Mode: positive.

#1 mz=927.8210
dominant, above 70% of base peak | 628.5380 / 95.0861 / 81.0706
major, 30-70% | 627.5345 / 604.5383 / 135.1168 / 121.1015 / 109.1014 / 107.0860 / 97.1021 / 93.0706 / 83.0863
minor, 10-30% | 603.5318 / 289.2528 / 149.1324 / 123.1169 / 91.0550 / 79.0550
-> Composition C59H108NO6+; not identified further. Likely class: Glycerolipids. What was isolated is the M+1 isotope of that ion. Confidence 0.98. Retention 31.6 min.

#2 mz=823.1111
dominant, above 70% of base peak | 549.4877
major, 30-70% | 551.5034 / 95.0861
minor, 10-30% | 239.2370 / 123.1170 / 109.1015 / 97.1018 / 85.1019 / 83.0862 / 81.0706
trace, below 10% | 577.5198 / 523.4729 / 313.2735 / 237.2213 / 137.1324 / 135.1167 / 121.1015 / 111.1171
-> Small ions: 123.1170 C9H15+, 121.1015 C9H13+, 109.1015 C8H13+, 97.1018 C7H13+, 95.0861 C7H11+, 85.1019 C6H13+, 83.0862 C6H11+, 81.0706 C6H9+. Formula: undetermined. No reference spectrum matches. Retention 31.6 min.

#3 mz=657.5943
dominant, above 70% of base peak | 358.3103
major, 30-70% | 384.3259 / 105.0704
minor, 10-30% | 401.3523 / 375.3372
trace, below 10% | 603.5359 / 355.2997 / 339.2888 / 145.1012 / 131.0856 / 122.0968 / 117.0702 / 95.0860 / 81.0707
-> Tentative composition C42H77N2O3+. Retention 31.4 min.

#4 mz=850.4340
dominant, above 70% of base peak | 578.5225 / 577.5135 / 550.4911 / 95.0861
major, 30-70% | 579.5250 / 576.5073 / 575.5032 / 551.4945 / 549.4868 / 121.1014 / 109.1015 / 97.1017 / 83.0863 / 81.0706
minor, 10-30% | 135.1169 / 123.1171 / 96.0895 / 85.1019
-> Small ions: 135.1169 C10H15+, 123.1171 C9H15+, 121.1014 C9H13+, 109.1015 C8H13+, 97.1017 C7H13+, 95.0861 C7H11+, 85.1019 C6H13+, 83.0863 C6H11+, 81.0706 C6H9+. Formula: undetermined. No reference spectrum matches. Retention 31.7 min.

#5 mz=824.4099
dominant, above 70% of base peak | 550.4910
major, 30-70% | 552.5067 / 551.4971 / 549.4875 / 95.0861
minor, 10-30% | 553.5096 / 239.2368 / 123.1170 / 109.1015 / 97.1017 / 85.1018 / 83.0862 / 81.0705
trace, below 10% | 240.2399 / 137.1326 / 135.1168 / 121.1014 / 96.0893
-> Small ions: 137.1326 C10H17+, 123.1170 C9H15+, 121.1014 C9H13+, 109.1015 C8H13+, 97.1017 C7H13+, 95.0861 C7H11+, 85.1018 C6H13+, 83.0862 C6H11+, 81.0705 C6H9+. Formula: undetermined. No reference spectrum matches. Retention 31.6 min.

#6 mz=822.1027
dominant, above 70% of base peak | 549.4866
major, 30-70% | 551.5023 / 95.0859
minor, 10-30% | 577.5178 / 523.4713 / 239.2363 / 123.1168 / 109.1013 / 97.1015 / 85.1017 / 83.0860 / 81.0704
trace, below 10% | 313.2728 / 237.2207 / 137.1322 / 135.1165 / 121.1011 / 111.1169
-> Small ions: 111.1169 C8H15+, 109.1013 C8H13+, 97.1015 C7H13+, 95.0859 C7H11+, 85.1017 C6H13+, 83.0860 C6H11+, 81.0704 C6H9+. Formula: undetermined. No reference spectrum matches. Retention 31.5 min.

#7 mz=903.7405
dominant, above 70% of base peak | 903.7404 [C57H100NaO6+ precursor]
minor, 10-30% | 647.4988 / 603.5287 / 95.0861 [C7H11+] / 81.0707 [C6H9+]
trace, below 10% | 625.5182 [C39H70NaO4+] / 621.4850 / 606.5463 / 605.5393 / 604.5273 / 602.5236 / 599.5043 / 577.5190 [C35H70NaO4+] / 121.1015 [C9H13+] / 109.1016 [C8H13+] / 93.0704 [C7H9+] / 91.0549 [C7H7+] / 83.0863 [C6H11+]
-> Composition C57H100NaO6+; not identified further. Likely class: Glycerolipids. Confidence 0.94. Retention 31.5 min.

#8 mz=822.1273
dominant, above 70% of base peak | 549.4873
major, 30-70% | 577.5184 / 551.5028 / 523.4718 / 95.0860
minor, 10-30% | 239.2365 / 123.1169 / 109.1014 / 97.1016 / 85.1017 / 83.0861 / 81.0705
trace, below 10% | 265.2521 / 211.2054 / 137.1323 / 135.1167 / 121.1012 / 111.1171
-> Small ions: 123.1169 C9H15+, 121.1012 C9H13+, 111.1171 C8H15+, 109.1014 C8H13+, 97.1016 C7H13+, 95.0860 C7H11+, 85.1017 C6H13+, 83.0861 C6H11+, 81.0705 C6H9+. Formula: undetermined. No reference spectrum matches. Retention 31.5 min.

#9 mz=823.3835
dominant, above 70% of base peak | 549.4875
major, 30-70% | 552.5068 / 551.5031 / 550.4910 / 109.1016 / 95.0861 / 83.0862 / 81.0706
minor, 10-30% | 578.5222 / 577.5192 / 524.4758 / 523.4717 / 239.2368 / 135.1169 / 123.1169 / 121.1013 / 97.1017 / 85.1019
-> Small ions: 135.1169 C10H15+, 123.1169 C9H15+, 121.1013 C9H13+, 109.1016 C8H13+, 97.1017 C7H13+, 95.0861 C7H11+, 85.1019 C6H13+, 83.0862 C6H11+, 81.0706 C6H9+. Formula: undetermined. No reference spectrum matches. Retention 31.5 min.

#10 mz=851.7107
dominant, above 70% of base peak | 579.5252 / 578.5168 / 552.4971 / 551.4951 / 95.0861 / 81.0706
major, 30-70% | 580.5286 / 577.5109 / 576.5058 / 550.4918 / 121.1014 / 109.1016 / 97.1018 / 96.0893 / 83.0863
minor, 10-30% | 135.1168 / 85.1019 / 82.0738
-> Composition C53H96NaO6+; not identified further. Another ion of the same compound would help confirm this. Retention 31.3 min.

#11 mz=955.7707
dominant, above 70% of base peak | 955.7720 [C61H104NaO6+ precursor]
minor, 10-30% | 699.5336 [C45H72NaO4+] / 673.5158
trace, below 10% | 651.5264 / 599.5031 [C37H68NaO4+] / 577.5193 [C35H70NaO4+] / 571.4714 [C35H64NaO4+] / 379.2598 / 265.2522 [C16H34NaO+] / 121.1012 [C9H13+] / 109.1017 [C8H13+] / 105.0707 [C8H9+] / 95.0862 [C7H11+] / 92.1121 / 85.1020 [C6H13+] / 83.0864 [C6H11+] / 81.0707 [C6H9+] / 79.0551 [C6H7+]
-> Composition C61H104NaO6+; not identified further. Likely class: Glycerolipids. Another ion of the same compound would help confirm this. Confidence 0.96. Retention 31.4 min.

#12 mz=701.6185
dominant, above 70% of base peak | 384.3259
major, 30-70% | 401.3526
minor, 10-30% | 355.2994 / 131.0856 [C10H11+] / 117.0701 [C9H9+] / 105.0704 [C8H9+]
trace, below 10% | 665.5984 / 367.2997 / 145.1012 [C11H13+]
-> Tentative composition C44H81N2O4+. Likely class: Fatty Acyls. Confidence 0.67. Retention 31.6 min.
Ranked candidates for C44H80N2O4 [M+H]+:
0.42 CCCCCCC(O)CCCCCCCCCCC(=O)NCc1cccc(CNC(=O)CCCCCCCCCCC(O)CCCCCC)c1
0.58 other

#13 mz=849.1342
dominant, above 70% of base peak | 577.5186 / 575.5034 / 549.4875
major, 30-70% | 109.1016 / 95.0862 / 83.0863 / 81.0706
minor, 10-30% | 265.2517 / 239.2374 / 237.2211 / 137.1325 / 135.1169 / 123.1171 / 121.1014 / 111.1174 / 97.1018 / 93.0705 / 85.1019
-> Small ions: 135.1169 C10H15+, 123.1171 C9H15+, 121.1014 C9H13+, 111.1174 C8H15+, 109.1016 C8H13+, 97.1018 C7H13+, 95.0862 C7H11+, 93.0705 C7H9+, 85.1019 C6H13+, 83.0863 C6H11+, 81.0706 C6H9+. Formula: undetermined. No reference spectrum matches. Retention 31.4 min.

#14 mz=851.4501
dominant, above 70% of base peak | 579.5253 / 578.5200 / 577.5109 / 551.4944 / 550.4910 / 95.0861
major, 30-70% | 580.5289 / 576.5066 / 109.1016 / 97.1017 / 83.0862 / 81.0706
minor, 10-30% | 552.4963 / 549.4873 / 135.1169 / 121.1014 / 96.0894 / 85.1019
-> Small ions: 135.1169 C10H15+, 121.1014 C9H13+, 109.1016 C8H13+, 97.1017 C7H13+, 95.0861 C7H11+, 85.1019 C6H13+, 83.0862 C6H11+, 81.0706 C6H9+. Formula: undetermined. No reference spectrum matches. Retention 31.5 min.

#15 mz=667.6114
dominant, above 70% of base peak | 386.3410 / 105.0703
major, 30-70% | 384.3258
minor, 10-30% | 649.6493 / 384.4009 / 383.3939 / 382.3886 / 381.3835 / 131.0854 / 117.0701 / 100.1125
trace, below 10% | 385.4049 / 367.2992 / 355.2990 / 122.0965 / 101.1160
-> Small ions: 122.0965 C8H12N+, 117.0701 C9H9+, 105.0703 C8H9+, 100.1125 C6H14N+. Formula: undetermined. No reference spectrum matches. Retention 31.6 min.

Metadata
Species: Homo sapiens
Acquired on: Exactive (Thermo Scientific)
Treatment: palmitate
Strain: HepG2
Extract: chloroform/methanol
Material: hepatoma cells
Title: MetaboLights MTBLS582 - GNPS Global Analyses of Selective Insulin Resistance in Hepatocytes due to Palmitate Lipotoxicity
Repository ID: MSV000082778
